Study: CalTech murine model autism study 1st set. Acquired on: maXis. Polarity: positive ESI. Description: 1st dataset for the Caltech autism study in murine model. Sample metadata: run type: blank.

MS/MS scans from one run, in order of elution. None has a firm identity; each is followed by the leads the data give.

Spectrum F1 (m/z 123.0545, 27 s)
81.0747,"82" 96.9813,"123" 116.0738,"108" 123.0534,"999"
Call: Best ion formula, uncertain: C6H7N2O+. This scan alone may not settle the call.

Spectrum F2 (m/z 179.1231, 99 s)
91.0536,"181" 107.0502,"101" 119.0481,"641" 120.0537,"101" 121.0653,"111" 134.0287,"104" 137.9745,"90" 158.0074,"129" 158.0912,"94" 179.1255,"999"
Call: Formula: undetermined. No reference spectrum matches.

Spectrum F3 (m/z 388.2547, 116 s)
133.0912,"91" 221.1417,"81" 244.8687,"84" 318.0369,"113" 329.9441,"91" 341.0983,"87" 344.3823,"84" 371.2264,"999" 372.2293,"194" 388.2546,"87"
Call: Losses from the precursor: NH3 to 371.2264. Formula candidates: C20H35N3NaO3+ 0.08. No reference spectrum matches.

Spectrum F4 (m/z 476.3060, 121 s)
133.0843,"666"[C6H13O3+] 177.1042,"130" 317.2039,"89" 331.8653,"99" 335.0978,"89" 346.9995,"117" 359.9404,"89" 459.2786,"343"[C20H43O11+] 474.5236,"84" 476.3023,"999"[precursor]
Call: [M+NH4]+ of C20H42O11; best candidate, uncertain: decaethylene glycol, OCCOCCOCCOCCOCCOCCOCCOCCOCCOCCO. (p = 0.54).
Structure candidates for C20H42O11 [M+NH4]+, most likely first: decaethylene glycol, OCCOCCOCCOCCOCCOCCOCCOCCOCCOCCO: 54%; other: 46%

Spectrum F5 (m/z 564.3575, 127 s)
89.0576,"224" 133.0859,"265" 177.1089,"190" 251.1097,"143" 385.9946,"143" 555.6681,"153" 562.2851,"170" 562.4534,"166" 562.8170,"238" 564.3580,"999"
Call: Best ion formula, uncertain: C24H54NO13+. Some main peaks are unassigned, so the spectrum may be mixed.

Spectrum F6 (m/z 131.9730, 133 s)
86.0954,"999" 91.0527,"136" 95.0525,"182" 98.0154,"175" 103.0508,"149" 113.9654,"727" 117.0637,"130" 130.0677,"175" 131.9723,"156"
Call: Reads as iron adduct ion (FeC2H6NO2+). This scan alone may not settle the call. (p = 0.86)

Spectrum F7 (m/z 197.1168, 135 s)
107.0832,"76" 117.0703,"78"[C9H9+] 133.1013,"92"[C10H13+] 135.1168,"61"[C10H15+] 151.1083,"54" 155.9727,"162" 161.0963,"48"[C11H13O+] 173.9838,"151" 179.1065,"261"[C11H15O2+] 197.1163,"999"[precursor]
Call: Likely Loliolide, CC1(C)CC(O)CC2(C)OC(=O)C=C12 (C11H16O3, [M+H]+). (p = 0.82).
Structure candidates for C11H16O3 [M+H]+, most likely first: Loliolide, CC1(C)CC(O)CC2(C)OC(=O)C=C12: 82%; other: 18%

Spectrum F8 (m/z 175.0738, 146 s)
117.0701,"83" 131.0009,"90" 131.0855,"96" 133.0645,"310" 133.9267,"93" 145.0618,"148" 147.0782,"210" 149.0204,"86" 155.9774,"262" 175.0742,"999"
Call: Ion formula C11H11O2+; adduct and structure open. This scan alone may not settle the call.

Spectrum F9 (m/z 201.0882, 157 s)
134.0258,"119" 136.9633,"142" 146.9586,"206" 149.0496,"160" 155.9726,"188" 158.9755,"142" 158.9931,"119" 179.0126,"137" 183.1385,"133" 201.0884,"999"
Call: Ion formula C11H14NaO2+; adduct and structure open. This ion alone may not settle the call. Some main peaks are unassigned, so the spectrum may be mixed.

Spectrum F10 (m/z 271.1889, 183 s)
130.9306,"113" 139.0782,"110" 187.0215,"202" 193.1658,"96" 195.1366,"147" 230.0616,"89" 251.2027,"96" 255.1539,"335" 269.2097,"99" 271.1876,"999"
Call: Formula: undetermined. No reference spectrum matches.

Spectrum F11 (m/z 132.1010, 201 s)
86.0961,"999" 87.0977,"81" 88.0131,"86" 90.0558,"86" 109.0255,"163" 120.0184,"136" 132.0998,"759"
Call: Losses from the precursor: CH2O2 to 86.0961. Formula candidates: C6H14NO2+ 0.42. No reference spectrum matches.

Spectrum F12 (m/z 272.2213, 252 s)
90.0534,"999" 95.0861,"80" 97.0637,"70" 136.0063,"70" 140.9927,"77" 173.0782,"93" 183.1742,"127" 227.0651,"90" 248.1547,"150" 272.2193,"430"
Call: Ion formula C15H30NO3+; adduct and structure open. This scan alone may not settle the call. Some main peaks are unassigned, so the spectrum may be mixed.

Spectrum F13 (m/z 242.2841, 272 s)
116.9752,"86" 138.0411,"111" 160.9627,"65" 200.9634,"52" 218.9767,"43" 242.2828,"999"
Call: Best ion formula, uncertain: C16H36N+.

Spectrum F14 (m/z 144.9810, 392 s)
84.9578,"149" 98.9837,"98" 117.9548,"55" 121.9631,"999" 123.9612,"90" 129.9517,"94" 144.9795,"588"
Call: Reads as inorganic or metal-containing ion. (p = 0.80)

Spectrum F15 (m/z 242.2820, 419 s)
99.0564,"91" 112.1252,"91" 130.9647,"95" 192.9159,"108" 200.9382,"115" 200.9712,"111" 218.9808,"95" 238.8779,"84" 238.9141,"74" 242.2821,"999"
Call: Best ion formula, uncertain: C16H36N+. This scan alone may not settle the call.

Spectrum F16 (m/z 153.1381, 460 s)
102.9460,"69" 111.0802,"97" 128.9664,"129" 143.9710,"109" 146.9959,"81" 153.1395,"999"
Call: Best ion formula, uncertain: C9H17N2+.

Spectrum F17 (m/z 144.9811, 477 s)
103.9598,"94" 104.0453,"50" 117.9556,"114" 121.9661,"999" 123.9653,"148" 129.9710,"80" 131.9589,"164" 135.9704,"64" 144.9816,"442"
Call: Reads as inorganic or metal-containing ion. (p = 0.80)

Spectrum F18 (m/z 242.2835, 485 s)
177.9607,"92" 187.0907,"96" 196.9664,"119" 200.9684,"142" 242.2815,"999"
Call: Best ion formula, uncertain: C16H36N+.

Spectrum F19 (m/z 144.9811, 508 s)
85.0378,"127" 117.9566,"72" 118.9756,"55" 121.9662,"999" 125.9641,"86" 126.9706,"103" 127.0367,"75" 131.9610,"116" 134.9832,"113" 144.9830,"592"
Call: Reads as inorganic or metal-containing ion. This scan alone may not settle the call. (p = 0.55)

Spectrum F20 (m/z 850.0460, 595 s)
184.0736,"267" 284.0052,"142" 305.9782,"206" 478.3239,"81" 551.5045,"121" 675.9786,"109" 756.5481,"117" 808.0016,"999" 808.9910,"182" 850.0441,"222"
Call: Losses from the precursor: C3H6 to 808.0016. Formula: undetermined. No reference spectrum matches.

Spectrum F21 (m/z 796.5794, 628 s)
184.0710,"330"[C9H12O4+•] 341.3067,"123"[C24H39N+•] 655.5682,"999"[C43H75O4+] 656.5751,"342" 734.5504,"103" 792.5661,"108" 793.4929,"133" 794.5735,"98" 794.6080,"111" 796.5859,"571"[precursor]
Call: Best ion formula, uncertain: C45H83NO8P+. (p = 0.74)

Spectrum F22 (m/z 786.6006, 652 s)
124.9989,"36" 146.9813,"99" 184.0723,"999"[C5H15NO4P+] 185.0763,"66" 599.4990,"43" 724.4958,"55" 782.5682,"169" 783.5681,"316" 784.5745,"106" 786.5997,"607"[precursor]
Call: Best ion formula, uncertain: C44H85NO8P+. This scan alone may not settle the call. (p = 0.86)

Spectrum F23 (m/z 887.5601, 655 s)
305.9785,"180" 306.9858,"179" 307.9755,"152" 625.5188,"438" 626.5212,"246"[C41H70O4+•] 627.5331,"999"[C41H71O4+] 628.5369,"429" 629.5353,"147" 883.4983,"271" 884.5089,"208"
Call: Likely the lipid PI 38:4 (C47H83O13P, [M+H]+). (p = 0.74)

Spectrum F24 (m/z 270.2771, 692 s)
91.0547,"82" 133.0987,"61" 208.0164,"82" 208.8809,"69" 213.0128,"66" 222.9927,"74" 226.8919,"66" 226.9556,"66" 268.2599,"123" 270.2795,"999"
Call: Best ion formula, uncertain: C17H36NO+. This scan alone may not settle the call.

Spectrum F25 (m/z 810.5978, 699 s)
146.9790,"323" 184.0729,"844"[C5H15NO4P+] 207.9950,"168" 341.3053,"210"[C21H41O3+] 603.5406,"238" 625.5180,"160" 627.5342,"999"[C41H71O4+] 628.5363,"382" 808.5856,"766" 810.5984,"686"[precursor]
Call: Ion C46H85NO8P+, likely [M]+ of C46H85NO8P; structure open. Class: Glycerophospholipids. (p = 0.74)

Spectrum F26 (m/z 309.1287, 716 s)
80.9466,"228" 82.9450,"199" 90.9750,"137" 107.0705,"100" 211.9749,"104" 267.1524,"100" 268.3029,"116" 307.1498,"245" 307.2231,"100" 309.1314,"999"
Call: Formula: undetermined. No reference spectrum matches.

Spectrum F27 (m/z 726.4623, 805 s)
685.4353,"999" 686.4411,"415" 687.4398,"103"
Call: Formula candidates: C35H68NO14+ 0.48. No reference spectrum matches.

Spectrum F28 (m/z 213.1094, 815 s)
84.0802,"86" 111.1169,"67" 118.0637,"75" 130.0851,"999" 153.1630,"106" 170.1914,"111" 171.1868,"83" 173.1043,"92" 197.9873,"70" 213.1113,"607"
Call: Formula: undetermined. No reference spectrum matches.

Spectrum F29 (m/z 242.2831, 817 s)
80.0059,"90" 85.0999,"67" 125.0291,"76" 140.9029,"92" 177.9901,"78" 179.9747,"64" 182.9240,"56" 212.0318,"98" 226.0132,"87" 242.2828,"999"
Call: Best ion formula, uncertain: C16H36N+.

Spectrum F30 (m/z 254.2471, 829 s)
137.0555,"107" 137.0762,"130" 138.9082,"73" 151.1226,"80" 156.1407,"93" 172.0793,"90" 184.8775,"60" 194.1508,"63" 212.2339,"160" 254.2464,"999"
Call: Best ion formula, uncertain: C16H32NO+. This scan alone may not settle the call.

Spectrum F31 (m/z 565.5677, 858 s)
281.2946,"134"[C18H37N2+] 282.2771,"577"[C18H36NO+] 283.2892,"75" 299.3102,"150" 309.3324,"93" 310.3089,"691"[C20H40NO+] 311.3132,"121" 327.3372,"183"[C20H43N2O+] 328.3430,"62" 565.5667,"999"[precursor]
Call: [M+H]+ of C36H72N2O2; probably N-[2-(hexadecanoylamino)ethyl]octadecanamide, CCCCCCCCCCCCCCCCCC(=O)NCCNC(=O)CCCCCCCCCCCCCCC or a near isomer. Class: Fatty Acyls. This scan alone may not settle the call. (p = 0.74).
Structure candidates for C36H72N2O2 [M+H]+, most likely first: N-[2-(hexadecanoylamino)ethyl]octadecanamide, CCCCCCCCCCCCCCCCCC(=O)NCCNC(=O)CCCCCCCCCCCCCCC: 74%; other: 26%

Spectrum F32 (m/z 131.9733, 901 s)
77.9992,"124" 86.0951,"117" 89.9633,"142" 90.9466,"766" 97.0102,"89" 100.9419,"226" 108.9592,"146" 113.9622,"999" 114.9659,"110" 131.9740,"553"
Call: Reads as inorganic or metal-containing ion. (p = 0.80)
